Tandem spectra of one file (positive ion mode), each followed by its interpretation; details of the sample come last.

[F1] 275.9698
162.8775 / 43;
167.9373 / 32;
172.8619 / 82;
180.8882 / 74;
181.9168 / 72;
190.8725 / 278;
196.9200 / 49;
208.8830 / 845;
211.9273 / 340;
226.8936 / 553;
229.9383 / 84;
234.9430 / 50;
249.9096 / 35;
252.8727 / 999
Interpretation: Reads as inorganic or metal-containing ion. Confidence 0.80. Retention 1452 s.

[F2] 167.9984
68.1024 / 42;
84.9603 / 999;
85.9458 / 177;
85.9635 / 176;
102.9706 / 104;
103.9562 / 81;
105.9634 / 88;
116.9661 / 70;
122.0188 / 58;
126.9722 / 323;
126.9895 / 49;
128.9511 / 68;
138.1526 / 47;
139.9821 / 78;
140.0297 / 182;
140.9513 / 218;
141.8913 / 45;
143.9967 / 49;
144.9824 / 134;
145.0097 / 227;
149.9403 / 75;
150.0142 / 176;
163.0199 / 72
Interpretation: Reads as inorganic or metal-containing ion. Confidence 0.80. Retention 1496 s.

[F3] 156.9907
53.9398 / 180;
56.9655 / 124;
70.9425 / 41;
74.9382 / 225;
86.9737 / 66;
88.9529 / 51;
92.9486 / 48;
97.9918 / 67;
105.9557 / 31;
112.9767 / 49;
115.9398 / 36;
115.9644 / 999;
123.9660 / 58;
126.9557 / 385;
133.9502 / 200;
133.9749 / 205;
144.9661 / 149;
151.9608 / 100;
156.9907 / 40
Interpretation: Reads as inorganic or metal-containing ion. Confidence 0.80. Retention 1454 s.

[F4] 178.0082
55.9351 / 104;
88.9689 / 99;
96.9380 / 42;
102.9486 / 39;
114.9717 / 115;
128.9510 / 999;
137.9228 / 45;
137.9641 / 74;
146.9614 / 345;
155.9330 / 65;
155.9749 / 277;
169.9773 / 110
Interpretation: Reads as inorganic or metal-containing ion. Confidence 0.80. Retention 1485 s.

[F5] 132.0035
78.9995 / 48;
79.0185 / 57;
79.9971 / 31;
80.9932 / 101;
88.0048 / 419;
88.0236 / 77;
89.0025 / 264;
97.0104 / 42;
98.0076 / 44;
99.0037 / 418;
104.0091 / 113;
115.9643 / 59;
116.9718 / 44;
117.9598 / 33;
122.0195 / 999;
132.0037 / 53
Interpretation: Mass differences fit CO to 104.0091. No formula scored well. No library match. Retention 1435 s.

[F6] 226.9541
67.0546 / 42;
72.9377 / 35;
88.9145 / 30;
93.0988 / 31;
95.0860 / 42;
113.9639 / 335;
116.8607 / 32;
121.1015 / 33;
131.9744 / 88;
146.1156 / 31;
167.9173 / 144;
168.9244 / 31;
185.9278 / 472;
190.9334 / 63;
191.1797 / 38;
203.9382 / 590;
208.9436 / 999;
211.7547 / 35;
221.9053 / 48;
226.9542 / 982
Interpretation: Reads as inorganic or metal-containing ion. Confidence 0.80. Retention 1475 s.

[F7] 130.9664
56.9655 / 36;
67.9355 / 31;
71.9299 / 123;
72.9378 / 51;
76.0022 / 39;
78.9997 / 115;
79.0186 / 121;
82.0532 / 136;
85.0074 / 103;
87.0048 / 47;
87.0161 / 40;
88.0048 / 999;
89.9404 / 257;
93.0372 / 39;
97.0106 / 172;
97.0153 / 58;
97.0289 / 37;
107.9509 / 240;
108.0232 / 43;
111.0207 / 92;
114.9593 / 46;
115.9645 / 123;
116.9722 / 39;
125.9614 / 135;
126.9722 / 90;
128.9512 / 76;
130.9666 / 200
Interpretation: Reads as inorganic or metal-containing ion. Confidence 0.80. Retention 1438 s.

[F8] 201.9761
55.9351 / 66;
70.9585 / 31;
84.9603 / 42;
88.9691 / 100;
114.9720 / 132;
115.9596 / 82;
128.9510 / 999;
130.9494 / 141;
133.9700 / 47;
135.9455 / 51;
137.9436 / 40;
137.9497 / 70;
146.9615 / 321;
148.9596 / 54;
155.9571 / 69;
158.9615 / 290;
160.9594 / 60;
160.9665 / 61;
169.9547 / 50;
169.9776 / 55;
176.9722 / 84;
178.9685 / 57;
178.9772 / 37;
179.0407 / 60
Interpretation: Reads as inorganic or metal-containing ion. Confidence 0.80. Retention 1444 s.

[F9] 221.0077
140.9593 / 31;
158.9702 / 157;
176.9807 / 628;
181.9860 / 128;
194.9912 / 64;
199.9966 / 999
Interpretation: Reads as inorganic or metal-containing ion. Confidence 0.80. Retention 1442 s.

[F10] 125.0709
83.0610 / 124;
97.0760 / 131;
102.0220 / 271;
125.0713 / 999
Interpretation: Ion C6H9N2O+, likely [M+H]+ of C6H8N2O; structure open. Retention 1476 s.

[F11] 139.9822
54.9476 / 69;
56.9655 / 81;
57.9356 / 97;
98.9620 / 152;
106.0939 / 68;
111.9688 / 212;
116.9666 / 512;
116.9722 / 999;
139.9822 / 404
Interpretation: Reads as inorganic or metal-containing ion. Confidence 0.80. Retention 1490 s.

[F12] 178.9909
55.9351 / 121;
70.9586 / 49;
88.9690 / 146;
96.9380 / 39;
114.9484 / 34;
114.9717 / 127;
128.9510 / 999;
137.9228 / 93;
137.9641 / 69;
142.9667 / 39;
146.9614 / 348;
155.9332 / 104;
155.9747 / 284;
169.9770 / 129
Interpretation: Reads as inorganic or metal-containing ion. Confidence 0.80. Retention 1486 s.

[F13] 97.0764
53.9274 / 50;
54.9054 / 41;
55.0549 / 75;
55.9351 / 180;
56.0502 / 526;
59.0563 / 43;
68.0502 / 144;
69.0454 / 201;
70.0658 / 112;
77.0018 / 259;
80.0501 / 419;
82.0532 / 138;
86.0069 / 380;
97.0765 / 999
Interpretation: Tentative composition C5H9N2+. This spectrum alone may not be enough to confirm it. Confidence 0.75. Retention 1492 s.
Peak assignments: m/z 55.0549 C4H7+ (CH2N2 lost); m/z 56.0502 C3H6N+ (C2H3N lost); m/z 68.0502 C4H6N+ (CH3N lost); m/z 69.0454 C3H5N2+ (C2H4 lost); m/z 70.0658 C4H8N+ (HCN lost); m/z 80.0501 C5H6N+ (NH3 lost); m/z 97.0765 precursor

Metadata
MS platform: Q Exactive
Sample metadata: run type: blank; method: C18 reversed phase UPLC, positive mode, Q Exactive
Project: Massive Cotton pos gutcontent faeces
